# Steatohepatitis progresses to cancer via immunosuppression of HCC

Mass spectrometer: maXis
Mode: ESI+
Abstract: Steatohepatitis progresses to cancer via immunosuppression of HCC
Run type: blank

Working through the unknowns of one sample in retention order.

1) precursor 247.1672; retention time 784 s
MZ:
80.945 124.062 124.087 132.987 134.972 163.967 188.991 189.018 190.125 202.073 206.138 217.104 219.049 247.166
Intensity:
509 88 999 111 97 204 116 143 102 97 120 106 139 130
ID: Tentative composition C12H19N6+. A better scan would help confirm this.

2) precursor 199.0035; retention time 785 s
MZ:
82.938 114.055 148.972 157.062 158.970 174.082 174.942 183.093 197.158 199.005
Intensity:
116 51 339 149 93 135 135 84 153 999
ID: Reads as inorganic or metal-containing ion. A better scan would help confirm this. (p = 0.78)

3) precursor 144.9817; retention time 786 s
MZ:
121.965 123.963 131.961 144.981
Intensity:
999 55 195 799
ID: Reads as inorganic or metal-containing ion. (p = 0.80)

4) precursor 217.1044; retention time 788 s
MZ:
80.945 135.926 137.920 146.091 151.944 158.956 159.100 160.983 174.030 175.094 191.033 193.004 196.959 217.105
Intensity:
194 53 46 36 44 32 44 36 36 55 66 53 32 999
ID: Reads as inorganic or metal-containing ion. A better scan would help confirm this. (p = 0.77)

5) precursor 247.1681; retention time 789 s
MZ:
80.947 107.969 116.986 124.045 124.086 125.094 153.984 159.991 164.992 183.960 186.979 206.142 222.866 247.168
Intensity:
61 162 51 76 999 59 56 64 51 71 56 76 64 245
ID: Tentative composition C12H19N6+. A better scan would help confirm this. (p = 0.89).
Annotated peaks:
- 247.168: C12H19N6+ (precursor)
- 206.142: C10H16N5+ (C2H3N lost)
- 124.086: C6H10N3+ (C6H9N3 lost)

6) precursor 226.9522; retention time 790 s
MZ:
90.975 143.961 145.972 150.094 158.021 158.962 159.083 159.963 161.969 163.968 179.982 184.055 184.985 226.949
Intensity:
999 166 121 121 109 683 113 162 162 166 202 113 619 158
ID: Reads as inorganic or metal-containing ion. A better scan would help confirm this. (p = 0.78)

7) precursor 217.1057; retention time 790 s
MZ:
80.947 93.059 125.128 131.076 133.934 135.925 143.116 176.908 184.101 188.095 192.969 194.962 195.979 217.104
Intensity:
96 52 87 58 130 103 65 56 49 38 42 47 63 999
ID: Reads as inorganic or metal-containing ion. A better scan would help confirm this. (p = 0.78)

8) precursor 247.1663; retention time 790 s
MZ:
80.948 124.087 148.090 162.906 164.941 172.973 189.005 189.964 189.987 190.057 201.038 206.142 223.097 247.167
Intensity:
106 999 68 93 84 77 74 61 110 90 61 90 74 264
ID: Tentative composition C12H19N6+. A better scan would help confirm this. (p = 0.90).
Annotated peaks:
- 247.167: C12H19N6+ (precursor)
- 124.087: C6H10N3+ (C6H9N3 lost)

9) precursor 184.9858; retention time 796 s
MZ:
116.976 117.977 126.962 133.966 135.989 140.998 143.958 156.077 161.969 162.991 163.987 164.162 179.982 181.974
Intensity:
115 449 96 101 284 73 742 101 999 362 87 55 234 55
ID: Reads as inorganic or metal-containing ion. (p = 0.80)

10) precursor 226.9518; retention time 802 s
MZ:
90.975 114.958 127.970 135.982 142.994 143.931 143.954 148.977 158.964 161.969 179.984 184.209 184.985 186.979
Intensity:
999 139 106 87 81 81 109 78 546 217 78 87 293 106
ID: Reads as inorganic or metal-containing ion. (p = 0.80)

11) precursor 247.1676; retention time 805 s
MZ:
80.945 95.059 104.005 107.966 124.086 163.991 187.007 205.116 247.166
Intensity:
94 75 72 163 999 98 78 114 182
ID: Tentative composition C12H19N6+. (p = 0.82).
Annotated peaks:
- 247.166: C12H19N6+ (precursor)
- 124.086: C6H10N3+ (C6H9N3 lost)
- 95.059: C5H7N2+ (C7H12N4 lost)

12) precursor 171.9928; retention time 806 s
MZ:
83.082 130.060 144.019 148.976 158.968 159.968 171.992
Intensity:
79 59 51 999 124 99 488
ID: Reads as inorganic or metal-containing ion. A better scan would help confirm this. (p = 0.78)

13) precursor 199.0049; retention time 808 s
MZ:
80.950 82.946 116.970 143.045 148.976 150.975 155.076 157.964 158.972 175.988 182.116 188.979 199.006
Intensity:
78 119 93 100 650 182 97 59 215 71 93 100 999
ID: Reads as inorganic or metal-containing ion. (p = 0.80)

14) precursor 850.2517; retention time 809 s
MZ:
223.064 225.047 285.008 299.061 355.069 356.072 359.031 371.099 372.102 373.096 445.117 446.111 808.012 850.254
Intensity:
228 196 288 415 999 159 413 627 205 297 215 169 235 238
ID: Reads as siloxane background ion. (p = 0.95)

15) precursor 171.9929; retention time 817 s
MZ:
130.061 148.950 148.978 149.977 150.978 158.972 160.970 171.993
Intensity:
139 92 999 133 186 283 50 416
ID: Reads as inorganic or metal-containing ion. (p = 0.80)

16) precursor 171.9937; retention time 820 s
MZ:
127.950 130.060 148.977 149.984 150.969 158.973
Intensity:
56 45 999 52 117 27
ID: Reads as inorganic or metal-containing ion. (p = 0.80)

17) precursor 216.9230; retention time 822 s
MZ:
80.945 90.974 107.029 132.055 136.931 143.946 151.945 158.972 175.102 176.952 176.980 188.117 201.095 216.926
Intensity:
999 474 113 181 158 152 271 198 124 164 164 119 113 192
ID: Likely salt cluster ion: C2O2ClF3Na3+. A better scan would help confirm this. (p = 0.95)

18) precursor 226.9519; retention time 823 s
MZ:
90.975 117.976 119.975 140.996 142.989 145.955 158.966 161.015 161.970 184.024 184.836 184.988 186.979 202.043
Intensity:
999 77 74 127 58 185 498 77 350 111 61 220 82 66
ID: Reads as inorganic or metal-containing ion. A better scan would help confirm this. (p = 0.78)

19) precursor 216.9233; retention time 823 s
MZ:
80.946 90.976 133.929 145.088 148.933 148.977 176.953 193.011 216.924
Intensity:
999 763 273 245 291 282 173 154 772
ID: Likely salt cluster ion: C2O2ClF3Na3+. (p = 0.97)

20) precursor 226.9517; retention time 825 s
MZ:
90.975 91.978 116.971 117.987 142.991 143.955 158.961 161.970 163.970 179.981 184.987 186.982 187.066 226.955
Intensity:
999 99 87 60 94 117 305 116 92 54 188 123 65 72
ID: Reads as inorganic or metal-containing ion. A better scan would help confirm this. (p = 0.78)

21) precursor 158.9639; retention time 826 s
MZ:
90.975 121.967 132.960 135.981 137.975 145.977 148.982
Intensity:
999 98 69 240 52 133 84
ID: Reads as inorganic or metal-containing ion. (p = 0.80)

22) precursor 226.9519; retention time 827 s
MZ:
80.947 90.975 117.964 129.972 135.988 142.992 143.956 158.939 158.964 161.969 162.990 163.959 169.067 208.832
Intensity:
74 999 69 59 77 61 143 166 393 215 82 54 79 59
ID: Reads as inorganic or metal-containing ion. A better scan would help confirm this. (p = 0.78)

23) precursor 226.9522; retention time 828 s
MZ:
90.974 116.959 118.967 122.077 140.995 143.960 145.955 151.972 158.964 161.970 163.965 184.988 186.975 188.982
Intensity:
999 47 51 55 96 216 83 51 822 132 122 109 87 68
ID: Reads as inorganic or metal-containing ion. (p = 0.80)

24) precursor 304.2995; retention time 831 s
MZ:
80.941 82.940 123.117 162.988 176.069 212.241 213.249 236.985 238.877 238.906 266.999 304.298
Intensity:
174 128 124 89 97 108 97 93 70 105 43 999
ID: Tentative composition C21H38N+. A better scan would help confirm this.

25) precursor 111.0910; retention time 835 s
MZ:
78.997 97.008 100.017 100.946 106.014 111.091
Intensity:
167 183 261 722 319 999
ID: Tentative composition C6H11N2+.

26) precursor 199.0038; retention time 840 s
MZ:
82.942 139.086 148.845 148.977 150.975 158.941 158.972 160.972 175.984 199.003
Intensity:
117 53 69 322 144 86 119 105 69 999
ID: Reads as inorganic or metal-containing ion. (p = 0.80)

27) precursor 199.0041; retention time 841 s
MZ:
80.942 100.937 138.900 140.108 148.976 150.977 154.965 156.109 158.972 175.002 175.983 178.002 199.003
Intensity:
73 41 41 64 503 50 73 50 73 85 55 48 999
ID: Reads as inorganic or metal-containing ion. A better scan would help confirm this. (p = 0.78)

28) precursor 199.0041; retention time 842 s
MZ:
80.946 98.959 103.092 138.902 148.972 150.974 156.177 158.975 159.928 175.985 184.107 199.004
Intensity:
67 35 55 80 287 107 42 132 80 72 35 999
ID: Reads as inorganic or metal-containing ion. A better scan would help confirm this. (p = 0.78)

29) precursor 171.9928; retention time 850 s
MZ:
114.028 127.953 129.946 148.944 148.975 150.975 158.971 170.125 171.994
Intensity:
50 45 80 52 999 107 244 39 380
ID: Reads as inorganic or metal-containing ion. (p = 0.80)
